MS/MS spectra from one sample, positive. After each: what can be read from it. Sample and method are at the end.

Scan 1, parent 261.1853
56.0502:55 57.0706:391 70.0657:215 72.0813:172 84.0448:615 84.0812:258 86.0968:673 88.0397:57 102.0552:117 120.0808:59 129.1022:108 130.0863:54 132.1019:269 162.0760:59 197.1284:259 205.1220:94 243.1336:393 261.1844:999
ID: Mass differences fit C4H8 to 205.1220. Low-mass fragments fit 86.0968 C5H12N+, 84.0812 C5H10N+, 72.0813 C4H10N+, 70.0657 C4H8N+, 57.0706 C4H9+, 56.0502 C3H6N+. Formula: undetermined. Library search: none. tR 1.0 min.

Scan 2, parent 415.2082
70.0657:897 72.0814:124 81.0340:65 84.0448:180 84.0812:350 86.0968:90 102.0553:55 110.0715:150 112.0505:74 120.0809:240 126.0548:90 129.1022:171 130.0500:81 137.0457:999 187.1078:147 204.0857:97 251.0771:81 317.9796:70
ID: Low-mass fragments fit 130.0500 C5H8NO3+, 120.0809 C8H10N+, 112.0505 C4H6N3O+, 110.0715 C5H8N3+, 102.0553 C4H8NO2+, 86.0968 C5H12N+, 84.0812 C5H10N+, 84.0448 C4H6NO+, 81.0340 C5H5O+, 72.0814 C4H10N+, 70.0657 C4H8N+. Formula: undetermined. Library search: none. tR 0.7 min.

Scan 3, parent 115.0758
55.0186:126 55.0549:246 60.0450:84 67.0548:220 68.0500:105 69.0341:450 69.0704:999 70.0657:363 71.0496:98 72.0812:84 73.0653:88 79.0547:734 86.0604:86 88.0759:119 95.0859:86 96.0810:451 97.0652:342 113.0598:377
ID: Mass differences fit H2O to 97.0652, 2 H2O to 79.0547, CH2O2 to 69.0704, C2H6O to 69.0341. Low-mass fragments fit 97.0652 C6H9O+, 86.0604 C4H8NO+, 73.0653 C4H9O+, 71.0496 C4H7O+, 70.0657 C4H8N+, 69.0704 C5H9+, 69.0341 C4H5O+, 68.0500 C4H6N+, 67.0548 C5H7+, 60.0450 C2H6NO+, 55.0549 C4H7+, 55.0186 C3H3O+. Formula: undetermined. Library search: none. tR 0.1 min.

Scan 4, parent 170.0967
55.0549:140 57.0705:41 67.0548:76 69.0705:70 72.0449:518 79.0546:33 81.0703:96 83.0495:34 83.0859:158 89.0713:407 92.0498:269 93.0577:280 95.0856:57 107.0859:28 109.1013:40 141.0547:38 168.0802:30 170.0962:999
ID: Ion formula C12H12N+; adduct and structure open. tR 0.1 min.

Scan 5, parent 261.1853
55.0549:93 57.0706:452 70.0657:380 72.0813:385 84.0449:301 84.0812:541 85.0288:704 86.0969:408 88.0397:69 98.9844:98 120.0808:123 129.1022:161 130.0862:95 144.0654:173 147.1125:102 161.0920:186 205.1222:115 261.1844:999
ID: Mass differences fit C4H8 to 205.1222. Low-mass fragments fit 86.0969 C5H12N+, 85.0288 C4H5O2+, 84.0812 C5H10N+, 72.0813 C4H10N+, 70.0657 C4H8N+, 57.0706 C4H9+, 55.0549 C4H7+. Formula: undetermined. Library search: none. tR 0.7 min.

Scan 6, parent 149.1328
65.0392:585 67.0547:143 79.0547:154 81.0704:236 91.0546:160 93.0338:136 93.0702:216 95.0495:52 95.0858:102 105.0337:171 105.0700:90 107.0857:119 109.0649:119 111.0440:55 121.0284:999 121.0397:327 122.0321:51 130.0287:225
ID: Ion formula C11H17+; adduct and structure open. tR 0.2 min.

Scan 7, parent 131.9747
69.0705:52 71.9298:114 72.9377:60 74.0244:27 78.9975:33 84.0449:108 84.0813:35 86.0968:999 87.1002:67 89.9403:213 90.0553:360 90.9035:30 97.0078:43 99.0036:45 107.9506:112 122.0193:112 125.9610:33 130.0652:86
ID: Formula: undetermined. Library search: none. tR 1.2 min.

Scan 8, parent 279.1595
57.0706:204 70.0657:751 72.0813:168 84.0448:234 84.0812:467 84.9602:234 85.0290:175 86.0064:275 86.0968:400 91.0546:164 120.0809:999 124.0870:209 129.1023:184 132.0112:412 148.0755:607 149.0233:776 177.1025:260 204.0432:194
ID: Low-mass fragments fit 124.0870 C6H10N3+, 120.0809 C8H10N+, 91.0546 C7H7+, 86.0968 C5H12N+, 85.0290 C4H5O2+, 84.0812 C5H10N+, 84.0448 C4H6NO+, 72.0813 C4H10N+, 70.0657 C4H8N+, 57.0706 C4H9+. Formula: undetermined. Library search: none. tR 1.3 min.

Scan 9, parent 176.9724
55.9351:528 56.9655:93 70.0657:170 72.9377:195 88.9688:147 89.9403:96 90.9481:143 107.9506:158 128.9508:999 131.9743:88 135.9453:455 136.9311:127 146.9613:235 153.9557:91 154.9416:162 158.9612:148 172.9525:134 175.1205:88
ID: Reads as inorganic or metal-containing ion. Confidence 0.80. tR 1.1 min.

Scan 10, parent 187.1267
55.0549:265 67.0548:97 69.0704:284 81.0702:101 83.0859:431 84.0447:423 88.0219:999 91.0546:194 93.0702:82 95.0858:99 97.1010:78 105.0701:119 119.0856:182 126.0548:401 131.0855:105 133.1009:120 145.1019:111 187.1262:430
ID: [M+H]+ of C9H18N2S, probably 3-cyclohexyl-1,1-dimethylthiourea, CN(C)C(=S)NC1CCCCC1. This scan alone may not settle the call. Confidence 0.73. tR 0.1 min.
Chance of each structure for C9H18N2S [M+H]+: 3-cyclohexyl-1,1-dimethylthiourea, CN(C)C(=S)NC1CCCCC1 0.73; none of these 0.27
Peaks: 187.1262 = C9H19N2S+ precursor; 97.1010 = C7H13+ loss of C2H6N2S; 95.0858 = C7H11+ loss of C2H8N2S; 93.0702 = C7H9+ loss of C2H10N2S; 91.0546 = C7H7+ loss of C2H12N2S; 88.0219 = C3H6NS+ loss of C6H13N; 83.0859 = C6H11+ from *C1CCCCC1; 81.0702 = C6H9+; 69.0704 = C5H9+; 67.0548 = C5H7+; 55.0549 = C4H7+

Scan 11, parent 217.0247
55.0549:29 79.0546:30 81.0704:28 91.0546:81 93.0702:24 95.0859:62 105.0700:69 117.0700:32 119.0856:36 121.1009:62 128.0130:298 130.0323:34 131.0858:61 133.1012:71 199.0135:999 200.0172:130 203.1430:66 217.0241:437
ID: Reads as inorganic or metal-containing ion. This scan alone may not settle the call. Confidence 0.78. tR 0.1 min.

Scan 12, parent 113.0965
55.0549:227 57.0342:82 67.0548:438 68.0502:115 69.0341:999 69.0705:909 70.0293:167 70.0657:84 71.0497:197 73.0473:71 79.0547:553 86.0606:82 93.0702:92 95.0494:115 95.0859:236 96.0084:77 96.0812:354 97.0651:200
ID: C7H13O+; most likely C7H12O as [M+H]+. No structure assigned. Confidence 0.87. tR 0.2 min.
Peaks: 97.0651 = C6H9O+ loss of CH4; 95.0859 = C7H11+ loss of H2O; 79.0547 = C6H7+ loss of CH6O; 71.0497 = C4H7O+ loss of C3H6; 69.0705 = C5H9+ loss of C2H4O; 69.0341 = C4H5O+ loss of C3H8; 67.0548 = C5H7+ loss of C2H6O; 57.0342 = C3H5O+ loss of C4H8; 55.0549 = C4H7+ loss of C3H6O

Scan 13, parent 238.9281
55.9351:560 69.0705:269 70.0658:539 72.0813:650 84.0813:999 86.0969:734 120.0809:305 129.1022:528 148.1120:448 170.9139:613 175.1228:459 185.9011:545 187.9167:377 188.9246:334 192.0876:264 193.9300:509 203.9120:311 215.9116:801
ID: Reads as inorganic or metal-containing ion. This scan alone may not settle the call. Confidence 0.78. tR 1.1 min.

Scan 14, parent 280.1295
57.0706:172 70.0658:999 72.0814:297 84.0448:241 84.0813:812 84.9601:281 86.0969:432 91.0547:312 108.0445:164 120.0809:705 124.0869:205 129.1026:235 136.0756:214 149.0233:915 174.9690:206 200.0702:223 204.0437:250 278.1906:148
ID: Candidate ion formulas, none certain: C13H18N3O4+ (83% of fragment height). Top candidate: [M+H]+ of C13H17N3O4. Assuming C13H18N3O4+: assigned ions: 200.0702 C12H10NO2+, 149.0233 C8H5O3+, 136.0756 C8H10NO+, 129.1026 C6H13N2O+, 124.0869 C6H10N3+, 120.0809 C8H10N+, 108.0445 C6H6NO+, 91.0547 C7H7+, 86.0969 C5H12N+, 84.0813 C5H10N+, 84.0448 C4H6NO+, 72.0814 C4H10N+, 70.0658 C4H8N+, 57.0706 C4H9+. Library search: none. tR 1.1 min.

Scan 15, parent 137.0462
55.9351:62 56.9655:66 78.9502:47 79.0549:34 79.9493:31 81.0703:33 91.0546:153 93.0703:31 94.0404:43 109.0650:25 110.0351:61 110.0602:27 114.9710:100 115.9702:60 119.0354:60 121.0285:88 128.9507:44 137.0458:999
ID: C5H5N4O+; most likely C5H4N4O as [M+H]+. No structure assigned. tR 1.2 min.

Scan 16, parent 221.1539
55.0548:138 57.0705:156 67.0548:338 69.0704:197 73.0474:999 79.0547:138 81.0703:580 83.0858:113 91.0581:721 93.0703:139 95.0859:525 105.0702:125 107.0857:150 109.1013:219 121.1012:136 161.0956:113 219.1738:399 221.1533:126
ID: Ion formula C14H21O2+; adduct and structure open. Confidence 0.98. tR 0.2 min.
Peaks: 221.1533 = C14H21O2+ precursor; 161.0956 = C11H13O+ loss of C3H8O; 121.1012 = C9H13+; 109.1013 = C8H13+; 107.0857 = C8H11+; 105.0702 = C8H9+; 95.0859 = C7H11+; 93.0703 = C7H9+; 83.0858 = C6H11+; 81.0703 = C6H9+; 79.0547 = C6H7+; 69.0704 = C5H9+; 67.0548 = C5H7+; 57.0705 = C4H9+; 55.0548 = C4H7+

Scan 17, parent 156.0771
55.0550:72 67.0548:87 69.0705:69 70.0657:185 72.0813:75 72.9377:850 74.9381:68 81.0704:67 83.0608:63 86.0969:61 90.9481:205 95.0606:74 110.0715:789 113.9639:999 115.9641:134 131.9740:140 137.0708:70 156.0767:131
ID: Ion formula C6H10N3O2+; adduct and structure open. Much of the strong signal is not assigned to this ion. tR 0.5 min.

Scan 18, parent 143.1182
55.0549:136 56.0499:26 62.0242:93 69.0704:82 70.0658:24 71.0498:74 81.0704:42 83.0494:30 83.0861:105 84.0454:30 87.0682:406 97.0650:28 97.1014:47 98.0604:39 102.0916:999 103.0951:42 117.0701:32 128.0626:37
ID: Ion formula probably C7H15N2O+. Confidence 0.90. tR 0.1 min.
Peaks: 102.0916 = C5H12NO+ loss of C2H3N; 83.0861 = C6H11+ loss of CH4N2O; 81.0704 = C6H9+ loss of CH6N2O; 71.0498 = C4H7O+ loss of C3H8N2; 69.0704 = C5H9+ loss of C2H6N2O; 55.0549 = C4H7+ loss of C3H8N2O

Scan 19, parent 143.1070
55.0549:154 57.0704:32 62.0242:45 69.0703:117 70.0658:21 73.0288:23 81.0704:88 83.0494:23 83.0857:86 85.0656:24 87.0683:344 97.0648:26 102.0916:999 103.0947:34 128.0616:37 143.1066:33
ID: C8H15O2+; most likely C8H14O2 as [M+H]+. No structure assigned. Much of the strong signal is not assigned to this ion. tR 0.1 min.

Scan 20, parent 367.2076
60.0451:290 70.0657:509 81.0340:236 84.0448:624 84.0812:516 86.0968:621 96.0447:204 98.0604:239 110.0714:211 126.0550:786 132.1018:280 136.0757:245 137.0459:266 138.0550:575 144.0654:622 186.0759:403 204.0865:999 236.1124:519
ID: Low-mass fragments fit 144.0654 C6H10NO3+, 110.0714 C5H8N3+, 98.0604 C5H8NO+, 96.0447 C5H6NO+, 86.0968 C5H12N+, 84.0812 C5H10N+, 84.0448 C4H6NO+, 81.0340 C5H5O+, 70.0657 C4H8N+, 60.0451 C2H6NO+. Candidate ion formulas, none certain: C15H31N2O8+ (89% of fragment height). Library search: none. tR 0.4 min.

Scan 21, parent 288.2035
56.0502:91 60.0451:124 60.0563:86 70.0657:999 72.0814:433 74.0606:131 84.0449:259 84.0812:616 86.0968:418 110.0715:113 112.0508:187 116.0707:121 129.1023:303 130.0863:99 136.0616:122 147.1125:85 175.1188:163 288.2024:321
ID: C12H26N5O3+; most likely C12H25N5O3 as [M+H]+. No structure assigned. Confidence 0.83. tR 0.5 min.
Peaks: 288.2024 = C12H26N5O3+ precursor; 175.1188 = C6H15N4O2+; 147.1125 = C6H15N2O2+; 136.0616 = C5H6N5+; 130.0863 = C6H12NO2+; 129.1023 = C6H13N2O+; 116.0707 = C5H10NO2+; 112.0508 = C4H6N3O+; 110.0715 = C5H8N3+; 86.0968 = C5H12N+; 84.0812 = C5H10N+; 84.0449 = C4H6NO+; 74.0606 = C3H8NO+; 72.0814 = C4H10N+; 70.0657 = C4H8N+; 60.0451 = C2H6NO+; 56.0502 = C3H6N+

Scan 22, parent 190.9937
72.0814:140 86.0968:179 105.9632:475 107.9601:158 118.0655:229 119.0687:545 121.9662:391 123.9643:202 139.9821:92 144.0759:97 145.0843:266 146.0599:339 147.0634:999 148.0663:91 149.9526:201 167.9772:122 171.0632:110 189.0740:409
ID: Formula: undetermined. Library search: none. tR 1.2 min.

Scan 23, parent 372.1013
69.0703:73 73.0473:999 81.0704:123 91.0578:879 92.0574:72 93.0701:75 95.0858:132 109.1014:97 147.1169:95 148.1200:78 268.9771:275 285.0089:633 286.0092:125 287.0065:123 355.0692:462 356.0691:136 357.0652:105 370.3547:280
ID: Reads as siloxane background ion. Confidence 0.95. tR 0.2 min.

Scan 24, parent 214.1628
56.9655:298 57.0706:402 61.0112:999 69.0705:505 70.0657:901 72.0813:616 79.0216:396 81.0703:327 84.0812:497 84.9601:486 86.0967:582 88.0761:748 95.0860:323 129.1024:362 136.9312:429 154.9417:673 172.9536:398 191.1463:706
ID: Ion formula probably C12H24NS+. This spectrum alone may not be enough to confirm it. Confidence 0.67. tR 1.4 min.
Peaks: 95.0860 = C7H11+; 86.0967 = C5H12N+; 84.0812 = C5H10N+; 81.0703 = C6H9+; 72.0813 = C4H10N+; 70.0657 = C4H8N+; 69.0705 = C5H9+; 61.0112 = C2H5S+; 57.0706 = C4H9+

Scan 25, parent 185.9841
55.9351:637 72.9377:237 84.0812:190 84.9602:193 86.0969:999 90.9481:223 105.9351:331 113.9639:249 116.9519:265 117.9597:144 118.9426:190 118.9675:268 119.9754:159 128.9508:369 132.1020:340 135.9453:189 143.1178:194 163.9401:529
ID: Reads as inorganic or metal-containing ion. Confidence 0.80. tR 1.0 min.

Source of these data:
Instrument: Q Exactive Plus
Run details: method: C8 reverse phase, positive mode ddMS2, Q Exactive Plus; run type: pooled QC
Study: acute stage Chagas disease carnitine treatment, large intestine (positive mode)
